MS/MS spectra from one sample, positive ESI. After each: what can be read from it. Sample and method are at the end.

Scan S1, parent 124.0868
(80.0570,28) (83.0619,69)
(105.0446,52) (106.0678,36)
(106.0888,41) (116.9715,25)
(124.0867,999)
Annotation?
Tentative composition C6H10N3+. Observed at 11.8 min.

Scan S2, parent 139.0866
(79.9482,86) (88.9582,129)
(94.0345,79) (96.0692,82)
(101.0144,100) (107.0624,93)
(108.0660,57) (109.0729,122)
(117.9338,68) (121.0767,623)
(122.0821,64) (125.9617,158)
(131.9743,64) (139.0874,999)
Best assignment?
Mass differences fit H2O to 121.0767. C7H11N2O+; most likely C7H10N2O as [M+H]+. No structure assigned. Observed at 11.0 min.

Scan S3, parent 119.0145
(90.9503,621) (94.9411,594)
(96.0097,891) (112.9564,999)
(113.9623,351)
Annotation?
Reads as inorganic or metal-containing ion. Confidence 0.80. Observed at 11.6 min.

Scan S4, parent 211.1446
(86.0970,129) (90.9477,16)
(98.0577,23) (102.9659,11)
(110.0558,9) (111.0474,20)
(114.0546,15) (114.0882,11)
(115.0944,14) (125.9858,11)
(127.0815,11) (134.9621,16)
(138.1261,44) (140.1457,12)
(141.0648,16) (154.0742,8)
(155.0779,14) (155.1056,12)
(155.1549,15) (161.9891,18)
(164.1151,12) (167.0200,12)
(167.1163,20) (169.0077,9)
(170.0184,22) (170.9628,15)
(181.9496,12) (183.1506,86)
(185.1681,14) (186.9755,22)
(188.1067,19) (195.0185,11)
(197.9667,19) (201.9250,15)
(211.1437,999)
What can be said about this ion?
Mass differences fit CO to 183.1506. Tentative composition C11H19N2O2+. Likely class: Carboxylic acids and derivatives. Confidence 0.88. Observed at 10.9 min.

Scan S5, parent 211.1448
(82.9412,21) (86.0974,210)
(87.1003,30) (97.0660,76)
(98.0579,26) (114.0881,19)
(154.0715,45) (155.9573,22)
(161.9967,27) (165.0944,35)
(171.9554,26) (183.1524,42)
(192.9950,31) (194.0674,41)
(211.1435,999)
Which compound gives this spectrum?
C11H19N2O2+; most likely C11H18N2O2 as [M+H]+. No structure assigned. Observed at 11.9 min.

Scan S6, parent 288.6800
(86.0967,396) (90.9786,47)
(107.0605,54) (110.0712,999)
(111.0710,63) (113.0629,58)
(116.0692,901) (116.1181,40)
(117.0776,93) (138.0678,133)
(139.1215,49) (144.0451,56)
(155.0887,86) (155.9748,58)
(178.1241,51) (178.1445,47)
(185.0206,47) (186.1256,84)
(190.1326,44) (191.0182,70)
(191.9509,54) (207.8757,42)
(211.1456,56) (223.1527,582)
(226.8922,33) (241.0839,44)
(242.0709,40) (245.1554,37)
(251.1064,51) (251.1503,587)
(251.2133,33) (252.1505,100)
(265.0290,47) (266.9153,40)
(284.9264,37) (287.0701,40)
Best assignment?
Small ions: 86.0967 C5H12N+. No formula scored well. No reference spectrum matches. Observed at 11.2 min.

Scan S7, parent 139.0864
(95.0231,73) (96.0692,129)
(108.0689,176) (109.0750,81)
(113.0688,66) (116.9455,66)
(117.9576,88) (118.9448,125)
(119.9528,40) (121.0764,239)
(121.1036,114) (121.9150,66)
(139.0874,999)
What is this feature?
Mass differences fit H2O to 121.0764. C7H11N2O+; most likely C7H10N2O as [M+H]+. No structure assigned. Confidence 0.90. Observed at 11.4 min.
Candidates for C7H10N2O [M+H]+, with the chance of each: 2-(2-methylpyrimidin-5-yl)ethanol, Cc1ncc(CCO)cn1 (0.11); 2-(1-ethenylimidazol-4-yl)ethanol, C=Cn1cnc(CCO)c1 (0.07); 3-(1H-imidazol-2-yl)but-3-en-1-ol, C=C(CCO)c1ncc[nH]1 (0.06); something else (0.76)

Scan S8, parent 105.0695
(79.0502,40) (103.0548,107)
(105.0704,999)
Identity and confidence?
The ion is C8H9+. Observed at 11.7 min.

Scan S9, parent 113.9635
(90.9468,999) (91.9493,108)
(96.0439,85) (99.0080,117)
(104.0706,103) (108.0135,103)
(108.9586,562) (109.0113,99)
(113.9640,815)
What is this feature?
Reads as inorganic or metal-containing ion. Confidence 0.80. Observed at 11.2 min.

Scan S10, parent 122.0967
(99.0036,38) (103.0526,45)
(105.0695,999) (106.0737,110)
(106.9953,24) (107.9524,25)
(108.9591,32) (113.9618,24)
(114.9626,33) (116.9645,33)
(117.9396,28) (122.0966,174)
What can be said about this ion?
Mass differences fit NH3 to 105.0695. The ion is C8H12N+. Likely class: Benzene and substituted derivatives. A better scan would help confirm this. Confidence 0.98. Observed at 10.9 min.

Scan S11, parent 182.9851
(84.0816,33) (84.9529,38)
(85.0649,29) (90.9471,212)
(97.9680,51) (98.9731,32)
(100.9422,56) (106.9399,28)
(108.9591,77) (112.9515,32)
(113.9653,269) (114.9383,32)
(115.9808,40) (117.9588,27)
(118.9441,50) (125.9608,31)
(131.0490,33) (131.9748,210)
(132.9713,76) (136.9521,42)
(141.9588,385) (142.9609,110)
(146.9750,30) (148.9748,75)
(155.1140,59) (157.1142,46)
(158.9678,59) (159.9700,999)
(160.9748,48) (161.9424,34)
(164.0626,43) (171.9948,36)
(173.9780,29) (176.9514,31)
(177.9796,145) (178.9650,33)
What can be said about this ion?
Reads as inorganic or metal-containing ion. Confidence 0.80. Observed at 11.0 min.

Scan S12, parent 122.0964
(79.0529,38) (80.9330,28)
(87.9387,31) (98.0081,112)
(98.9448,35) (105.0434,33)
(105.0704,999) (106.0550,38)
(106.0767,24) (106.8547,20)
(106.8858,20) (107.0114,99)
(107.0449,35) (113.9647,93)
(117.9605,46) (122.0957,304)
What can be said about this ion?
Mass differences fit NH3 to 105.0704. The ion is C8H12N+. A better scan would help confirm this. Confidence 0.98. Observed at 12.1 min.

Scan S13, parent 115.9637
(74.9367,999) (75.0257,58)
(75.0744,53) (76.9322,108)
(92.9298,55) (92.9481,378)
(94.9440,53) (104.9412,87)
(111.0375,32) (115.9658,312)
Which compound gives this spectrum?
Reads as inorganic or metal-containing ion. Confidence 0.80. Observed at 12.0 min.

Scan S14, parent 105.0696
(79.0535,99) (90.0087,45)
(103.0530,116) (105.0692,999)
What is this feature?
The ion is C8H9+. Observed at 11.1 min.

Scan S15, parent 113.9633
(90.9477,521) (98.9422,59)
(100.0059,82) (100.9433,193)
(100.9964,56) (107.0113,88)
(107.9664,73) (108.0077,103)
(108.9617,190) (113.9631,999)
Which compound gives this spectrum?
Probably not a sample metabolite as such: iron adduct ion, FeC2H4NO+. A better scan would help confirm this. Confidence 0.93. Observed at 11.6 min.

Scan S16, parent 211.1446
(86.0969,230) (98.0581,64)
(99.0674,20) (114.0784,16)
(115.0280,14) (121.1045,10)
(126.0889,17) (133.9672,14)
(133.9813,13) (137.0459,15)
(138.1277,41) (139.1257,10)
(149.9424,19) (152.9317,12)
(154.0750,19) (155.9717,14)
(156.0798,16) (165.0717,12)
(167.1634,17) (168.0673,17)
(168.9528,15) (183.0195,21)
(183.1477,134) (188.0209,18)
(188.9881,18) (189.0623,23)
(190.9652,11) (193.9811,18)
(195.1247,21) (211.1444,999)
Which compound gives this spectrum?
C11H19N2O2+; most likely C11H18N2O2 as [M+H]+. No structure assigned. Likely class: Carboxylic acids and derivatives. Confidence 0.78. Observed at 11.4 min.
Candidates for C11H18N2O2 [M+H]+, with the chance of each: Cyclo(proline-leucine), CC(C)CC1NC(=O)C2CCCN2C1=O (0.25); something else (0.75)

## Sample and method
Study organism: Escherichia coli
Acquired on: maXis 4G
Material: culture supernatant
Medium: tryptic soy broth
Extract: solid-phase extraction, methanol eluate
Title: AMG Bloom Attack
MassIVE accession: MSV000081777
